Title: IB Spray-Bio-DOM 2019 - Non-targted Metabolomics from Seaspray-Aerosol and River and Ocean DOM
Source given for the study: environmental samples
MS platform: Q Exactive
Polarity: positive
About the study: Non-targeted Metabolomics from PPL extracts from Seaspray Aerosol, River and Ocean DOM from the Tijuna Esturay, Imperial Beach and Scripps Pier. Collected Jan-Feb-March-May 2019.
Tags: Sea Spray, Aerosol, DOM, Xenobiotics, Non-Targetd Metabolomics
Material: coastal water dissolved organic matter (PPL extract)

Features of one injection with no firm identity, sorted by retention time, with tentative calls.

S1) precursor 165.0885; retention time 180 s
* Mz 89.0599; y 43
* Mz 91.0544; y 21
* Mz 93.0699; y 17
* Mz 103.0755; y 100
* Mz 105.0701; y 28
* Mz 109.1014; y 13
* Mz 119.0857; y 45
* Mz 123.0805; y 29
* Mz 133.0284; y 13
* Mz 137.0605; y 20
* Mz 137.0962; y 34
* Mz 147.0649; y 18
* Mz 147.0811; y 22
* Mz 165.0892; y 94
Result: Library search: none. No confident formula. Fragments with one fitting formula: 123.0805 C8H11O+, 109.1014 C8H13+, 103.0755 C5H11O2+, 93.0699 C7H9+, 91.0544 C7H7+, 89.0599 C4H9O2+.

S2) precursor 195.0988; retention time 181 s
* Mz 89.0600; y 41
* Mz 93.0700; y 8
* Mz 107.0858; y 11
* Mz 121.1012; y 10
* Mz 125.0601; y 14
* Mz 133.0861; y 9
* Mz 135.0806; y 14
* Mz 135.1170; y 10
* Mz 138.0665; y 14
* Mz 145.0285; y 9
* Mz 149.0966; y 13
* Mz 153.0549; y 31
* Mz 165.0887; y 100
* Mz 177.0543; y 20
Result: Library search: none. No confident formula. Precursor loses CH2O to 165.0887. Fragments with one fitting formula: 138.0665 C6H8N3O+, 133.0861 C6H13O3+, 125.0601 C7H9O2+, 89.0600 C4H9O2+.

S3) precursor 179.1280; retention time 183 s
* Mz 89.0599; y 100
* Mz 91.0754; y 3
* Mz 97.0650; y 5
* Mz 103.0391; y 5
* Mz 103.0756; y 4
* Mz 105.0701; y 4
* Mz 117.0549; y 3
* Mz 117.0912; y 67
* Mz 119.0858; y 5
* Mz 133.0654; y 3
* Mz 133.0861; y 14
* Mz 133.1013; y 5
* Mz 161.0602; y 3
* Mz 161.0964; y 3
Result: Tentatively 2-[2-(2-Ethoxyethoxy)ethoxy]ethanol, CCOCCOCCOCCO or a related isomer (C8H18O4, [M+H]+).
Fragment ions: 133.0861: C6H13O3+ loss of C2H6O; 117.0912: C6H13O2+ loss of C2H6O2; 97.0650: C6H9O+ loss of C2H10O3; 89.0599: C4H9O2+ loss of C4H10O2
Structure candidates for C8H18O4 [M+H]+, most likely first: 2-[2-(2-Ethoxyethoxy)ethoxy]ethanol, CCOCCOCCOCCO (0.27); not listed (0.73)

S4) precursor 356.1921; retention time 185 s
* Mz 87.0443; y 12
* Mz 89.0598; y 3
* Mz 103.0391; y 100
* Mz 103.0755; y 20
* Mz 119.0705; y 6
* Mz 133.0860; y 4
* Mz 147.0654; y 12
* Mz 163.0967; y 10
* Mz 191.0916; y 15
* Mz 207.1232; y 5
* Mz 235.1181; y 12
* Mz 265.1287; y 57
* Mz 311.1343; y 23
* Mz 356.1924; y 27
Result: Likely CCOC(=O)COCCOCCOCCOCCOCC(=O)O (C14H26O9, [M+NH4]+).
Fragment ions: 356.1924: C14H30NO9+ (precursor); 311.1343: C12H23O9+ loss of C2H7N; 265.1287: C11H21O7+ loss of C3H9NO2; 235.1181: C10H19O6+ loss of C4H11NO3; 207.1232: C9H19O5+ loss of C5H11NO4; 191.0916: C8H15O5+ loss of C6H15NO4; 163.0967: C7H15O4+ loss of C7H15NO5; 147.0654: C6H11O4+; 133.0860: C6H13O3+; 119.0705: C5H11O3+; 103.0755: C5H11O2+; 103.0391: C4H7O3+; 87.0443: C4H7O2+
Structure candidates for C14H26O9 [M+NH4]+, most likely first: CCOC(=O)COCCOCCOCCOCCOCC(=O)O (0.70); not listed (0.30)

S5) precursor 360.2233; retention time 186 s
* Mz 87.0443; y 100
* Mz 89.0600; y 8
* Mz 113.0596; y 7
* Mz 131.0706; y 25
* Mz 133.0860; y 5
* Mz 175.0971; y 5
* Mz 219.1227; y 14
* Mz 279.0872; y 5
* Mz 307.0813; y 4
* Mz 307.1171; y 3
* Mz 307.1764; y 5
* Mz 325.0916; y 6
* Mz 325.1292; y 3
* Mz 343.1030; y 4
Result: Best ion formula, uncertain: C14H34NO9+. This ion alone may not settle the call.
Fragment ions: 307.1764: C14H27O7+ loss of 2 H2O + NH3; 175.0971: C8H15O4+ loss of C6H19NO5; 133.0860: C6H13O3+; 131.0706: C6H11O3+; 113.0596: C6H9O2+; 89.0600: C4H9O2+; 87.0443: C4H7O2+

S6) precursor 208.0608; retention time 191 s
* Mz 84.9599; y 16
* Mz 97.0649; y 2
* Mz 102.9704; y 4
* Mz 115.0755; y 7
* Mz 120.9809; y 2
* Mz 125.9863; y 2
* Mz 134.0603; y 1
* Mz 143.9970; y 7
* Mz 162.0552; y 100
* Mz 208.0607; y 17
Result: Likely formula C10H9NO4 ([M+H]+, ion C10H10NO4+).
Fragment ions: 208.0607: C10H10NO4+ (precursor); 162.0552: C9H8NO2+ loss of CH2O2

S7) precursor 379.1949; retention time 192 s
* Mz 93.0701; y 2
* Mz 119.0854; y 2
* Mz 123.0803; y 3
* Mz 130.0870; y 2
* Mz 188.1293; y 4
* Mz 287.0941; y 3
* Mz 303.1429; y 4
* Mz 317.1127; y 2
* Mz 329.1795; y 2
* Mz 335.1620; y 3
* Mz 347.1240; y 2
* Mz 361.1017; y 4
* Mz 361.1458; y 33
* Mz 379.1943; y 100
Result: Composition C15H32NaO9+; not identified further. This ion alone may not settle the call.

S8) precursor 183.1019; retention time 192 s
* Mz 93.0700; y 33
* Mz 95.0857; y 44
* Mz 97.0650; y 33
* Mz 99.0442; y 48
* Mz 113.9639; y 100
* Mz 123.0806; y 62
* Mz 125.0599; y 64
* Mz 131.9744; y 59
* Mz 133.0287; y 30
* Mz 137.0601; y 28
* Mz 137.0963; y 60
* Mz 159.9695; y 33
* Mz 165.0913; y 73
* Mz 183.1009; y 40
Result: Likely formula C10H14O3 ([M+H]+, ion C10H15O3+).
Fragment ions: 183.1009: C10H15O3+ (precursor); 165.0913: C10H13O2+ loss of H2O; 137.0963: C9H13O+ loss of CH2O2; 137.0601: C8H9O2+ loss of C2H6O; 125.0599: C7H9O2+ loss of C3H6O; 123.0806: C8H11O+ loss of C2H4O2; 99.0442: C5H7O2+ loss of C5H8O; 97.0650: C6H9O+ loss of C4H6O2; 95.0857: C7H11+ loss of C3H4O3; 93.0700: C7H9+ loss of C3H6O3

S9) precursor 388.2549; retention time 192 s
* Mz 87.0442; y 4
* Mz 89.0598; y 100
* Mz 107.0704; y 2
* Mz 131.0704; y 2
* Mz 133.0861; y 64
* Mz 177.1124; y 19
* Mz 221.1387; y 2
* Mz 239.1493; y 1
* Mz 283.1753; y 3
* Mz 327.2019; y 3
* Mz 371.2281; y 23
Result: Tentatively Octaethylene glycol, OCCOCCOCCOCCOCCOCCOCCOCCO (C16H34O9, [M+NH4]+).
Fragment ions: 371.2281: C16H35O9+ loss of NH3; 177.1124: C8H17O4+; 133.0861: C6H13O3+; 89.0598: C4H9O2+; 87.0442: C4H7O2+
Structure candidates for C16H34O9 [M+NH4]+, most likely first: Octaethylene glycol, OCCOCCOCCOCCOCCOCCOCCOCCO (0.59); not listed (0.41)

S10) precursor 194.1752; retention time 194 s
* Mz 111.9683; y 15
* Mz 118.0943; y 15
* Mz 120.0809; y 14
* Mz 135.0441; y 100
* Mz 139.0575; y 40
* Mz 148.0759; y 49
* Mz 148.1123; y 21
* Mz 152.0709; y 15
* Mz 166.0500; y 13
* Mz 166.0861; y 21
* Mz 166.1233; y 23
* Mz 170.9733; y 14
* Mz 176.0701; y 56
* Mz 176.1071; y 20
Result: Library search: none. No confident formula.

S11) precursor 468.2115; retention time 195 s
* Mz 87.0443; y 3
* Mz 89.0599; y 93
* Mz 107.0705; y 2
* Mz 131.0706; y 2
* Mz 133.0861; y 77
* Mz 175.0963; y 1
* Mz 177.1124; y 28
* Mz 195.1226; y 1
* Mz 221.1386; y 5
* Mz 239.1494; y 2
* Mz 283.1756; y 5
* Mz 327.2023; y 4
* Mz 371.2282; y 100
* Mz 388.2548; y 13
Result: Tentatively O=S(=O)(O)OCCOCCOCCOCCOCCOCCOCCOCCO (C16H34O12S, [M+NH4]+).
Fragment ions: 371.2282: C16H35O9+ loss of H3NO3S; 327.2023: C14H31O8+ loss of C2H7NO4S; 283.1756: C12H27O7+ loss of C4H11NO5S; 221.1386: C10H21O5+; 177.1124: C8H17O4+; 133.0861: C6H13O3+; 89.0599: C4H9O2+
Structure candidates for C16H34O12S [M+NH4]+, most likely first: O=S(=O)(O)OCCOCCOCCOCCOCCOCCOCCOCCO (0.66); not listed (0.34)

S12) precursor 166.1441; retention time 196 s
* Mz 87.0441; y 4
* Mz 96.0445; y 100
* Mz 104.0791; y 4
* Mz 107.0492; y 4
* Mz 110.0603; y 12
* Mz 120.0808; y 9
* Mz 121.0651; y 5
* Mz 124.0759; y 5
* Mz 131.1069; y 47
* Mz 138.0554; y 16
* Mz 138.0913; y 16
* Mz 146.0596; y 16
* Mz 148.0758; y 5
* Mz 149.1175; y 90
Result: Likely formula C7H16O3 ([M+NH4]+, ion C7H20NO3+).

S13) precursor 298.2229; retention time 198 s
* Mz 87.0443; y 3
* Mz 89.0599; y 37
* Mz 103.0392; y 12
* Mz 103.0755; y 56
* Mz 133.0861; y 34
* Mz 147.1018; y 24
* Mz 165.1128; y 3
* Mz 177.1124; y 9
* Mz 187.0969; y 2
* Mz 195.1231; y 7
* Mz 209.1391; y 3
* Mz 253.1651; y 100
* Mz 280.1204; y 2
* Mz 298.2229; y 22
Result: Best ion formula, uncertain: C13H32NO6+.
Fragment ions: 298.2229: C13H32NO6+ (precursor); 253.1651: C11H25O6+ loss of C2H7N; 195.1231: C8H19O5+ loss of C5H13NO; 147.1018: C7H15O3+ loss of C6H17NO3; 133.0861: C6H13O3+ loss of C7H19NO3; 103.0755: C5H11O2+ loss of C8H21NO4; 103.0392: C4H7O3+ loss of C9H25NO3; 89.0599: C4H9O2+

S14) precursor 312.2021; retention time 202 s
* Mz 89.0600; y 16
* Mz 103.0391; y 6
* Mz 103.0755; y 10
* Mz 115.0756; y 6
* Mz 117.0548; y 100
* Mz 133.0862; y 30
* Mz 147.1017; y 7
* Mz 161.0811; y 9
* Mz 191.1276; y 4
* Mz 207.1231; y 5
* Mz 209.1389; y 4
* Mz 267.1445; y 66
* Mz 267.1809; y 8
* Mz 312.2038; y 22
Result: Likely formula C13H26O7 ([M+NH4]+, ion C13H30NO7+).
Fragment ions: 312.2038: C13H30NO7+ (precursor); 267.1809: C12H27O6+ loss of CH3NO; 267.1445: C11H23O7+ loss of C2H7N; 207.1231: C9H19O5+ loss of C4H11NO2; 161.0811: C7H13O4+ loss of C6H17NO3; 147.1017: C7H15O3+ loss of C6H15NO4; 133.0862: C6H13O3+ loss of C7H17NO4; 117.0548: C5H9O3+ loss of C8H21NO4; 115.0756: C6H11O2+ loss of C7H19NO5; 103.0755: C5H11O2+; 103.0391: C4H7O3+; 89.0600: C4H9O2+
Structure candidates for C13H26O7 [M+NH4]+, most likely first: CCOCCOCCOCCOCCOCC(=O)OC (0.08); CCOC(=O)CCOCCOCCOCCOCCO (0.07); not listed (0.85)

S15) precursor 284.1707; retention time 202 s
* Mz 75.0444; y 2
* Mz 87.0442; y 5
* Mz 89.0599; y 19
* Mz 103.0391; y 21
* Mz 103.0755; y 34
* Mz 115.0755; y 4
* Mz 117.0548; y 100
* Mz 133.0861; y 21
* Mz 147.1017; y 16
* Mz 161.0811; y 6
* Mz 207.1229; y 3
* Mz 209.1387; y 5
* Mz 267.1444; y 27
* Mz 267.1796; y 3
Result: Tentatively COC(=O)COCCOCCOCCOCCO (C11H22O7, [M+NH4]+).
Fragment ions: 267.1444: C11H23O7+ loss of NH3; 209.1387: C9H21O5+ loss of C2H5NO2; 147.1017: C7H15O3+ loss of C4H11NO4; 133.0861: C6H13O3+ loss of C5H13NO4; 117.0548: C5H9O3+ loss of C6H17NO4; 103.0755: C5H11O2+ loss of C6H15NO5; 103.0391: C4H7O3+ loss of C7H19NO4; 89.0599: C4H9O2+ loss of C7H17NO5; 87.0442: C4H7O2+ loss of C7H19NO5
Structure candidates for C11H22O7 [M+NH4]+, most likely first: COC(=O)COCCOCCOCCOCCO (0.67); not listed (0.33)

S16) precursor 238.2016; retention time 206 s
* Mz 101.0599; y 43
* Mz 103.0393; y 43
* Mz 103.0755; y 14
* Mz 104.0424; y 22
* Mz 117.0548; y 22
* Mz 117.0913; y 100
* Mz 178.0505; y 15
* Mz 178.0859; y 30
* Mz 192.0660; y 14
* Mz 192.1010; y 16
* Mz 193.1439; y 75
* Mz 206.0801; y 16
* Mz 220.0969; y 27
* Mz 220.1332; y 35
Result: Best ion formula, uncertain: C11H28NO4+. The call may need more than this one scan.
Fragment ions: 193.1439: C9H21O4+ loss of C2H7N; 117.0913: C6H13O2+ loss of C5H15NO2; 117.0548: C5H9O3+ loss of C6H19NO; 103.0755: C5H11O2+ loss of C6H17NO2; 103.0393: C4H7O3+ loss of C7H21NO; 101.0599: C5H9O2+ loss of C6H19NO2

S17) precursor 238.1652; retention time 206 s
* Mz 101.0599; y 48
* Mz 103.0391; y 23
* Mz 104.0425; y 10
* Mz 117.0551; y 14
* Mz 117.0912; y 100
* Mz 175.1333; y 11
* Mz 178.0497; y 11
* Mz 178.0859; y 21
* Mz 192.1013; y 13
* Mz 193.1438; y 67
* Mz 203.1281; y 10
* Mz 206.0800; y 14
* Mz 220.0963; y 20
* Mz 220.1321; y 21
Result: Best ion formula, uncertain: C10H24NO5+.
Fragment ions: 203.1281: C10H19O4+ loss of H2O + NH3; 193.1438: C9H21O4+ loss of CH3NO; 175.1333: C9H19O3+ loss of CH5NO2; 117.0912: C6H13O2+ loss of C4H11NO3; 117.0551: C5H9O3+ loss of C5H15NO2; 103.0391: C4H7O3+ loss of C6H17NO2; 101.0599: C5H9O2+ loss of C5H15NO3

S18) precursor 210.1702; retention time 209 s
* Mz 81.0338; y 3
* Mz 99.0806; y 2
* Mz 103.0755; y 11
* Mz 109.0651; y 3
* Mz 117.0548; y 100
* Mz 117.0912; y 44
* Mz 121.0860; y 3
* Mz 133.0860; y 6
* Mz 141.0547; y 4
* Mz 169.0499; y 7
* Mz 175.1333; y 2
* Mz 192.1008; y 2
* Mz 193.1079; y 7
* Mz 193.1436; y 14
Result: Likely formula C9H20O4 ([M+NH4]+, ion C9H24NO4+). Much of the strong signal is not assigned to this ion.

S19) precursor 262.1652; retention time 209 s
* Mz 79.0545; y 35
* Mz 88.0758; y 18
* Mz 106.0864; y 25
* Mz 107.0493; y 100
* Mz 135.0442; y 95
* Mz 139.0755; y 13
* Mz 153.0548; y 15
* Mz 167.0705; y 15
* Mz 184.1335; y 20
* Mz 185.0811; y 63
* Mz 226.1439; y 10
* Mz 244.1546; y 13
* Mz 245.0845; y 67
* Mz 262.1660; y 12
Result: Best ion formula, uncertain: C12H24NO5+.
Fragment ions: 262.1660: C12H24NO5+ (precursor); 244.1546: C12H22NO4+ loss of H2O; 226.1439: C12H20NO3+ loss of 2 H2O; 185.0811: C9H13O4+ loss of C3H11NO; 184.1335: C10H18NO2+ loss of C2H6O3; 167.0705: C9H11O3+ loss of C3H13NO2; 139.0755: C8H11O2+ loss of C4H13NO3; 135.0442: C8H7O2+ loss of C4H17NO3; 107.0493: C7H7O+ loss of C5H17NO4; 106.0864: C4H12NO2+ loss of C8H12O3; 88.0758: C4H10NO+ loss of C8H14O4; 79.0545: C6H7+ loss of C6H17NO5

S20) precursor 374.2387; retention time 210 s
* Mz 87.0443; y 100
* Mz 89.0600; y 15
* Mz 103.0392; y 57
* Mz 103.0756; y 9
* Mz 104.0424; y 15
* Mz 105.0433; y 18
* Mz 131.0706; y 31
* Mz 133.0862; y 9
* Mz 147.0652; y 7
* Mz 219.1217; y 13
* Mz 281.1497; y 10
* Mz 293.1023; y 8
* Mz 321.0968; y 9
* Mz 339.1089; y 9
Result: Likely formula C15H32O9 ([M+NH4]+, ion C15H36NO9+). This scan alone may not settle the call.
Fragment ions: 147.0652: C6H11O4+; 133.0862: C6H13O3+; 131.0706: C6H11O3+; 103.0756: C5H11O2+; 103.0392: C4H7O3+; 89.0600: C4H9O2+; 87.0443: C4H7O2+
Structure candidates for C15H32O9 [M+NH4]+, most likely first: OCCOCCOCCOCCOCCOCCOCC(O)CO (0.13); not listed (0.87)

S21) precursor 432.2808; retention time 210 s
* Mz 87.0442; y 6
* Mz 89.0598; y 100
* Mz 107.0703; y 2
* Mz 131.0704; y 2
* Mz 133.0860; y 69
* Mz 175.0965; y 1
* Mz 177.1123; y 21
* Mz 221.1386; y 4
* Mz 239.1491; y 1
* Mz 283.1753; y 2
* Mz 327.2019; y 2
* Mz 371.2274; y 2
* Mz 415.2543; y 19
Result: Likely Nonaethylene glycol, OCCOCCOCCOCCOCCOCCOCCOCCOCCO (C18H38O10, [M+NH4]+). Class: Organooxygen compounds.
Fragment ions: 415.2543: C18H39O10+ loss of NH3; 177.1123: C8H17O4+; 133.0860: C6H13O3+; 89.0598: C4H9O2+; 87.0442: C4H7O2+
Structure candidates for C18H38O10 [M+NH4]+, most likely first: Nonaethylene glycol, OCCOCCOCCOCCOCCOCCOCCOCCOCCO (0.72); not listed (0.28)

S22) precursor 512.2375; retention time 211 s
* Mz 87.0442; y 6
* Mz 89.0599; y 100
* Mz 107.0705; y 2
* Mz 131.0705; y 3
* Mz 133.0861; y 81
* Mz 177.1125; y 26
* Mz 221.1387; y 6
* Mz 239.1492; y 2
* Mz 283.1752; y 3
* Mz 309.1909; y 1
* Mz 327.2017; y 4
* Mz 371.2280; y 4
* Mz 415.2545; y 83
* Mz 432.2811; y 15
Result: Likely O=S(=O)(O)OCCOCCOCCOCCOCCOCCOCCOCCOCCO (C18H38O13S, [M+NH4]+). Class: Organic sulfuric acids and derivatives.
Fragment ions: 415.2545: C18H39O10+ loss of H3NO3S; 221.1387: C10H21O5+; 177.1125: C8H17O4+; 133.0861: C6H13O3+; 89.0599: C4H9O2+; 87.0442: C4H7O2+
Structure candidates for C18H38O13S [M+NH4]+, most likely first: O=S(=O)(O)OCCOCCOCCOCCOCCOCCOCCOCCOCCO (0.72); not listed (0.28)

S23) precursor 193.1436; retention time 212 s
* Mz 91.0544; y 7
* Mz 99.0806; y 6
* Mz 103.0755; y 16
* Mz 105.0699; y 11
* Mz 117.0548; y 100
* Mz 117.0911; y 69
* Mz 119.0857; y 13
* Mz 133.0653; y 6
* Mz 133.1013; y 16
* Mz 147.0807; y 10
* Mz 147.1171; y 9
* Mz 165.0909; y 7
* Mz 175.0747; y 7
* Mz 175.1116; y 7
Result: Likely formula C9H20O4 ([M+H]+, ion C9H21O4+). Much of the strong signal is not assigned to this ion.

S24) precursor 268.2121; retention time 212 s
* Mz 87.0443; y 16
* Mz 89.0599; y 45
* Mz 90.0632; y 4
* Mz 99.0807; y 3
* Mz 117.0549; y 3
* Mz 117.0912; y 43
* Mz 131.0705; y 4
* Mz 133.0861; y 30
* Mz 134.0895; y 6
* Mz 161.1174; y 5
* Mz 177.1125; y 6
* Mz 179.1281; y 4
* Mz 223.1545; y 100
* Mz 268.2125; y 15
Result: Likely formula C12H26O5 ([M+NH4]+, ion C12H30NO5+). Class: Organooxygen compounds.
Fragment ions: 268.2125: C12H30NO5+ (precursor); 223.1545: C10H23O5+ loss of C2H7N; 133.0861: C6H13O3+ loss of C6H17NO2; 131.0705: C6H11O3+ loss of C6H19NO2; 117.0912: C6H13O2+ loss of C6H17NO3; 89.0599: C4H9O2+ loss of C8H21NO3; 87.0443: C4H7O2+ loss of C8H23NO3
Structure candidates for C12H26O5 [M+NH4]+, most likely first: 3,6,9,12,15-Pentaoxaheptadecane, CCOCCOCCOCCOCCOCC (0.10); not listed (0.90)

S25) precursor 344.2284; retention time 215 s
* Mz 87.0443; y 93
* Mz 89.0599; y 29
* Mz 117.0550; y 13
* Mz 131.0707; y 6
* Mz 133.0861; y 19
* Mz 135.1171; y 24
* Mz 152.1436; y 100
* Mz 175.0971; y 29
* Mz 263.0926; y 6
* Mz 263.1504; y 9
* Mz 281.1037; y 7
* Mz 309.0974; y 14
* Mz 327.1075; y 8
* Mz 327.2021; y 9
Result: Best ion formula, uncertain: C14H34NO8+.
Fragment ions: 327.2021: C14H31O8+ loss of NH3; 175.0971: C8H15O4+ loss of C6H19NO4; 152.1436: C10H18N+ loss of C4H16O8; 135.1171: C10H15+; 133.0861: C6H13O3+; 131.0707: C6H11O3+; 117.0550: C5H9O3+; 89.0599: C4H9O2+; 87.0443: C4H7O2+

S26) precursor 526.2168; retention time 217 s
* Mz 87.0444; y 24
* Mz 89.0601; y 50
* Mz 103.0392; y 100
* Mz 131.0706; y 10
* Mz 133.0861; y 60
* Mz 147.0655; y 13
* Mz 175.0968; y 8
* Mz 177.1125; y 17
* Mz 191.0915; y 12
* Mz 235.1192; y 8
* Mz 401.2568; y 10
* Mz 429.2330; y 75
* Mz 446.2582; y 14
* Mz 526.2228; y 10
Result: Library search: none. No confident formula. Fragments with one fitting formula: 147.0655 C6H11O4+, 133.0861 C6H13O3+, 131.0706 C6H11O3+, 103.0392 C4H7O3+, 89.0601 C4H9O2+, 87.0444 C4H7O2+.

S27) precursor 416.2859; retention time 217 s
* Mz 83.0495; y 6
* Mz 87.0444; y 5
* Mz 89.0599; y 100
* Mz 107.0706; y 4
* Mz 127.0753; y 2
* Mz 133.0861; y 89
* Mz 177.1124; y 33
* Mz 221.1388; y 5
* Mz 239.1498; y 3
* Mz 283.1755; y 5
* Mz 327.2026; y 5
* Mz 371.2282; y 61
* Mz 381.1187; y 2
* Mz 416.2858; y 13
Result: Likely formula C18H38O9 ([M+NH4]+, ion C18H42NO9+).
Fragment ions: 416.2858: C18H42NO9+ (precursor); 371.2282: C16H35O9+ loss of C2H7N; 327.2026: C14H31O8+ loss of C4H11NO; 283.1755: C12H27O7+ loss of C6H15NO2; 221.1388: C10H21O5+ loss of C8H21NO4; 177.1124: C8H17O4+; 133.0861: C6H13O3+; 89.0599: C4H9O2+; 87.0444: C4H7O2+; 83.0495: C5H7O+
Structure candidates for C18H38O9 [M+NH4]+, most likely first: 3,6,9,12,15,18,21,24-octaoxahexacosan-1-ol, CCOCCOCCOCCOCCOCCOCCOCCOCCO (0.41); not listed (0.59)

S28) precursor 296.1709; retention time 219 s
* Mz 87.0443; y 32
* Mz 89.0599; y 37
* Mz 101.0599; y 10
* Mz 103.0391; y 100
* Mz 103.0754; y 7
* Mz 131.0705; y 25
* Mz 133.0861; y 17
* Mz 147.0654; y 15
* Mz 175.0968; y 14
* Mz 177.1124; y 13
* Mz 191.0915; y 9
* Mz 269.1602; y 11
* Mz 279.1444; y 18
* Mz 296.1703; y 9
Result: Tentatively 1,4,7,10,13,16-hexaoxacyclooctadecan-2-one, O=C1COCCOCCOCCOCCOCCO1 (C12H22O7, [M+NH4]+).
Fragment ions: 296.1703: C12H26NO7+ (precursor); 279.1444: C12H23O7+ loss of NH3; 269.1602: C11H25O7+ loss of HCN; 191.0915: C8H15O5+ loss of C4H11NO2; 177.1124: C8H17O4+ loss of C4H9NO3; 175.0968: C8H15O4+ loss of C4H11NO3; 147.0654: C6H11O4+ loss of C6H15NO3; 133.0861: C6H13O3+ loss of C6H13NO4; 131.0705: C6H11O3+ loss of C6H15NO4; 103.0754: C5H11O2+ loss of C7H15NO5; 103.0391: C4H7O3+ loss of C8H19NO4; 101.0599: C5H9O2+ loss of C7H17NO5; 89.0599: C4H9O2+; 87.0443: C4H7O2+
Structure candidates for C12H22O7 [M+NH4]+, most likely first: 1,4,7,10,13,16-hexaoxacyclooctadecan-2-one, O=C1COCCOCCOCCOCCOCCO1 (0.66); not listed (0.34)

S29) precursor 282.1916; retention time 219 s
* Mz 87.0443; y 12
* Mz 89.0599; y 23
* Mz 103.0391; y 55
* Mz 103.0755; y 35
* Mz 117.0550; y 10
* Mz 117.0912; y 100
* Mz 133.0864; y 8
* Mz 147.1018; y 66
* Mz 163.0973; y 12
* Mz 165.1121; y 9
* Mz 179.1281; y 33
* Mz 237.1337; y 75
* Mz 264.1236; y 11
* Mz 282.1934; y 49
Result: Likely formula C12H24O6 ([M+NH4]+, ion C12H28NO6+).
Fragment ions: 282.1934: C12H28NO6+ (precursor); 237.1337: C10H21O6+ loss of C2H7N; 179.1281: C8H19O4+ loss of C4H9NO2; 165.1121: C7H17O4+ loss of C5H11NO2; 163.0973: C7H15O4+ loss of C5H13NO2; 147.1018: C7H15O3+ loss of C5H13NO3; 133.0864: C6H13O3+ loss of C6H15NO3; 117.0912: C6H13O2+ loss of C6H15NO4; 117.0550: C5H9O3+ loss of C7H19NO3; 103.0755: C5H11O2+ loss of C7H17NO4; 103.0391: C4H7O3+ loss of C8H21NO3; 89.0599: C4H9O2+ loss of C8H19NO4; 87.0443: C4H7O2+ loss of C8H21NO4
